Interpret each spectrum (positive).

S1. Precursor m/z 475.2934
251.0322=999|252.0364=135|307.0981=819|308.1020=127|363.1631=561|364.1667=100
Ion formula probably C26H35N8O+. Another ion of the same compound would help confirm this. Much of the strong signal is not assigned to this ion. Retention 341 s.

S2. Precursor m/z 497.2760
235.0355=25|385.1419=34|386.1498=14|441.2119=329 <C22H26N8NaO+ (loss of C4H8)>|442.2126=94|497.2752=999 <C26H34N8NaO+ (precursor)>
Ion formula probably C26H34N8NaO+. This scan alone may not settle the call. Retention 341 s.

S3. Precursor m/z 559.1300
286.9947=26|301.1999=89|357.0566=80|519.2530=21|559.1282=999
Ion formula probably C26H25ClN6NaO3S+. This scan alone may not settle the call. Retention 372 s.

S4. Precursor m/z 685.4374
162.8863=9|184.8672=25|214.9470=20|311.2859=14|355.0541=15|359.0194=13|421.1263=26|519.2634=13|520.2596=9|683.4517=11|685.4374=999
Ion formula C42H63NaO4P+; adduct and structure open. Another ion of the same compound would help confirm this. Retention 412 s.

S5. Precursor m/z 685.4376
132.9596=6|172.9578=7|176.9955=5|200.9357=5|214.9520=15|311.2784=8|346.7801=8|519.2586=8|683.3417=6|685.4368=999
Ion formula probably C37H67O7P2+. This scan alone may not settle the call. Retention 434 s.

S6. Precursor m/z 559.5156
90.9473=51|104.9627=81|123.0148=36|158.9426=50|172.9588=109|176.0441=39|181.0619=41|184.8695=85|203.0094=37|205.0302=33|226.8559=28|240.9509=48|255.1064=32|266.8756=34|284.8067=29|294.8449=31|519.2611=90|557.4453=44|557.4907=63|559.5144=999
Likely inorganic or metal-containing ion. Retention 448 s.

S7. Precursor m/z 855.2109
172.9635=23|200.9306=23|223.0465=19|228.9663=22|240.9509=38|252.8628=21|268.9829=21|299.0520=31 <C14H12NaO6+>|355.0641=31 <C13H16NaO10+>|356.0587=34|357.0612=27 <C18H13O8+>|359.0183=35|360.0112=20|371.0956=21 <C14H20NaO10+>|853.4742=25|855.2094=999 <C42H40NaO18+ (precursor)>
Ion formula probably C42H40NaO18+. This scan alone may not settle the call. Retention 457 s.

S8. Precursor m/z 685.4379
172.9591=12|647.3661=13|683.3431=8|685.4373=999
Ion formula C42H63NaO4P+; adduct and structure open. Another ion of the same compound would help confirm this. Retention 470 s.

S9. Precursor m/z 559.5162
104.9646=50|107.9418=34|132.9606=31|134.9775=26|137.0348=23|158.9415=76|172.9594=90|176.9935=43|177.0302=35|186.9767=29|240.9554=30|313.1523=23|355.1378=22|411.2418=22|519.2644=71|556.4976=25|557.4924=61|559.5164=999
Likely inorganic or metal-containing ion. This scan alone may not settle the call. Retention 494 s.

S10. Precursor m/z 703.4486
104.9633=71|172.9570=88|186.9788=34|214.9490=46|226.9355=55|240.9489=35|254.9684=30|366.9522=30|439.1983=239|495.2610=999|496.2722=105|551.3285=861 <C34H48O4P+ (loss of C8H17NaO)>|552.3325=45|607.3910=661 <C38H56O4P+ (loss of C4H9NaO)>|608.3988=39|663.4550=461 <C42H64O4P+ (loss of HNaO)>|701.4147=64
Ion formula probably C42H65NaO5P+. Retention 510 s.

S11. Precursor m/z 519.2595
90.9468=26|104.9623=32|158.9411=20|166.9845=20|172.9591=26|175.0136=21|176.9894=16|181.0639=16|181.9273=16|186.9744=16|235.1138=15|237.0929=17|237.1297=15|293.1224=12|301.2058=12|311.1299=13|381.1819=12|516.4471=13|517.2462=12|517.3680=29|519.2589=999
Ion formula probably C27H34F3N4O3+. This scan alone may not settle the call. Retention 516 s.

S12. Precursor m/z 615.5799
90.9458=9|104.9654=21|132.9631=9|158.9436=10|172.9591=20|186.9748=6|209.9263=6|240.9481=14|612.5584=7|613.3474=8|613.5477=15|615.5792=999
Likely inorganic or metal-containing ion. Retention 536 s.

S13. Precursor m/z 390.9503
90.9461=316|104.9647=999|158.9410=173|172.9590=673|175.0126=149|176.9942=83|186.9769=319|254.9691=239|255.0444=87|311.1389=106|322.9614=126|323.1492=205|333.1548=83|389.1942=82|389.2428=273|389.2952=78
Likely inorganic or metal-containing ion. Retention 539 s.

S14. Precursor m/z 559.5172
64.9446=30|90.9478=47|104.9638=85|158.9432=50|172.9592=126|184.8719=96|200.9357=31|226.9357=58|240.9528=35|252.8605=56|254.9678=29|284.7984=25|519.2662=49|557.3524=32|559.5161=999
Likely inorganic or metal-containing ion. Retention 550 s.

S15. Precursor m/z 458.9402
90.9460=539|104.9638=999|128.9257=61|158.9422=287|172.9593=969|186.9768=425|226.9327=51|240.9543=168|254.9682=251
Likely inorganic or metal-containing ion. Retention 563 s.

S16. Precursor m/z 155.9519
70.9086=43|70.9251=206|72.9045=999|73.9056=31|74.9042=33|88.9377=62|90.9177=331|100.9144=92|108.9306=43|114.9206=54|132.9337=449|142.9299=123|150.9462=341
Likely inorganic or metal-containing ion. Retention 571 s.

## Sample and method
Study organism: Skin microbe isolates
MS platform: impact HD
Sample metadata: material: culture extract of skin isolate; medium: TSB; extract: SPE HLB, 100% MeOH elution; setting: human skin isolate
Project: Human Skin Microbiome Isolates
Tags: Microorganisms, Human skin, Skin isolates, Skin microbiome
